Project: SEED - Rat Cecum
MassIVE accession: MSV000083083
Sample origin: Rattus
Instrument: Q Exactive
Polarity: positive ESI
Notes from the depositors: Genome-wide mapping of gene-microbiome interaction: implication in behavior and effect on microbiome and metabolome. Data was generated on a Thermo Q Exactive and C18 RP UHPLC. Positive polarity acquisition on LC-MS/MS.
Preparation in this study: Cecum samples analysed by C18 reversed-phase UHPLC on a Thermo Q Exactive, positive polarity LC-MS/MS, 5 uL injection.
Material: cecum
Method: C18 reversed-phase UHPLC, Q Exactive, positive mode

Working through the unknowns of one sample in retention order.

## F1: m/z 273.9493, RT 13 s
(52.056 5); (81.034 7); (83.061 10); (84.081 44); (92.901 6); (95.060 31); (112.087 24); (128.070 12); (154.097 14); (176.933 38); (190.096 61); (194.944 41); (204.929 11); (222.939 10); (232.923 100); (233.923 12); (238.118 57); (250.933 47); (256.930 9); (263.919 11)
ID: No confident match or formula.

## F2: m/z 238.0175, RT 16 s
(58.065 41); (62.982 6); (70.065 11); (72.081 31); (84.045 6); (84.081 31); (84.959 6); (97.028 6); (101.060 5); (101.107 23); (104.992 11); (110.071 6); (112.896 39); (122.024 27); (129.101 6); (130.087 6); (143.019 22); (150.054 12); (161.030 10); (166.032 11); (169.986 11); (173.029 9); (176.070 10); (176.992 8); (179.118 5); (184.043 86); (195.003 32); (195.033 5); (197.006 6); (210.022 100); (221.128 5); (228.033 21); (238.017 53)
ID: Mass differences fit CO to 210.022. Small ions: 97.028 C5H5O2+, 84.045 C4H6NO+.

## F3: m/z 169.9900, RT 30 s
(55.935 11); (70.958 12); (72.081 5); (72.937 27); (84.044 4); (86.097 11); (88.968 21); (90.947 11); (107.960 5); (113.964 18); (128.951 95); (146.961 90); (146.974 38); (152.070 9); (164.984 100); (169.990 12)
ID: No annotation.

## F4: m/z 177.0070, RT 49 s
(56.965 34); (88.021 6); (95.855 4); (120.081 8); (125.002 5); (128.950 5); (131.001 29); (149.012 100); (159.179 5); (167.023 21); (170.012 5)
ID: Probably not a sample metabolite as such: calcium adduct ion, CaC4H9O5+. Estimated probability 0.97.

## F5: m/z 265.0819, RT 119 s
(50.979 6); (72.081 100); (221.055 48) "C10H9N2O4+ (C2H4O lost)"; (226.894 8); (228.139 7); (237.958 8); (247.071 69) "C12H11N2O4+ (H2O lost)"; (265.081 38) "precursor"
ID: Best ion formula, uncertain: C12H13N2O5+. Estimated probability 0.64.

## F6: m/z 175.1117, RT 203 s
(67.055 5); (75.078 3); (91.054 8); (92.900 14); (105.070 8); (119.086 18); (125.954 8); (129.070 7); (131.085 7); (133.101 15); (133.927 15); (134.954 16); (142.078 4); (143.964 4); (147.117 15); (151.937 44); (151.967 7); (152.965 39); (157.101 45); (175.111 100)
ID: Best ion formula, uncertain: C12H15O+.

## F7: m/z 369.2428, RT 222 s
(83.998 24); (121.878 26); (175.112 38) "C12H15O+ (C12H18O2 lost)"; (290.145 23); (333.221 26) "C24H29O+ (2 H2O lost)"; (351.231 100) "C24H31O2+ (H2O lost)"
ID: Best ion formula, uncertain: C24H33O3+. Class: Steroids and steroid derivatives. Estimated probability 0.85.
Chance of each structure for C24H34O4 [M+H-H2O]+: 12alpha-hydroxy-3-oxochola-4,6-dien-24-oate, CC(CCC(=O)O)C1CCC2C3C=CC4=CC(=O)CCC4(C)C3CC(O)C12C (0.30) | something else (0.70)

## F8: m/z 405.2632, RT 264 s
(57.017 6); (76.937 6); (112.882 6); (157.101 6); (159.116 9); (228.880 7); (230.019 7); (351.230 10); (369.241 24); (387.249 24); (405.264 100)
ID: C24H37O5+; most likely C24H36O5 as [M+H]+. No structure assigned.

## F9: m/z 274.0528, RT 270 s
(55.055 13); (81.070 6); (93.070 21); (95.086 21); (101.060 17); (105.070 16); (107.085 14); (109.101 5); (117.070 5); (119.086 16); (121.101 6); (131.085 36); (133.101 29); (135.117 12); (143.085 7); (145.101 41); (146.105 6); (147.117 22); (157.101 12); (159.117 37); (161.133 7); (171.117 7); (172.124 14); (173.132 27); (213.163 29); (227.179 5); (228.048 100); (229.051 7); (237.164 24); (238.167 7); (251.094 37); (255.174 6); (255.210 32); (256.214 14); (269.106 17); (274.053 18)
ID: Mass differences fit CH2O2 to 228.048. Small ions: 143.085 C11H11+, 131.085 C10H11+, 105.070 C8H9+, 93.070 C7H9+, 55.055 C4H7+.

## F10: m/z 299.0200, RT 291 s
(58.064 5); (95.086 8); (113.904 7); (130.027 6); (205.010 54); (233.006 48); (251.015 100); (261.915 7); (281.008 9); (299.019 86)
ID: Ranked ion formulas (unconfirmed): C10H12NaO7S+, score 0.54; C16H11O2S2+, score 0.12. Top candidate: [M+Na]+ of C10H12O7S. Under C10H12NaO7S+: fragments: 281.008 C10H10NaO6S+, 251.015 C9H8NaO7+, 205.010 C8H6NaO5+, 95.086 C7H11+.

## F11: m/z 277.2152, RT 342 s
(81.070 7) "C6H9+ (C12H20O2 lost)"; (86.039 5); (107.086 8) "C8H11+ (C10H18O2 lost)"; (123.044 100) "C7H7O2+ (C11H22 lost)"; (203.035 10); (255.021 9); (277.215 34) "precursor"
ID: Best ion formula, uncertain: C18H29O2+. Estimated probability 0.74.

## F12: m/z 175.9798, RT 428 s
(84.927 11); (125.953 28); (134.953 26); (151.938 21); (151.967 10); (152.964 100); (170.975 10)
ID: Reads as inorganic or metal-containing ion. Estimated probability 0.80.

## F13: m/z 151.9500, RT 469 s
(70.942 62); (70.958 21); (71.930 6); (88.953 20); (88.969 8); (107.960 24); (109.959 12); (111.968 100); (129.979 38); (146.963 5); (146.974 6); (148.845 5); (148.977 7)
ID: Reads as inorganic or metal-containing ion. Estimated probability 0.80.
